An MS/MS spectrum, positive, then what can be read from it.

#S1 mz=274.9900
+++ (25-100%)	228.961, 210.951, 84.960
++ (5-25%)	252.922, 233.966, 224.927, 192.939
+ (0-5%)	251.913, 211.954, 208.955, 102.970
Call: Reads as inorganic or metal-containing ion. Eluted at 789 s.

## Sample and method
Mass spectrometer: Q Exactive
Study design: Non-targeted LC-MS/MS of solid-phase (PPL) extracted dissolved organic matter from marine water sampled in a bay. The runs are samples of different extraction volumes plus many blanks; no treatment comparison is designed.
Method: positive mode
Run type: blank
Title: Marine DOM Hawaii K-Bay Survey
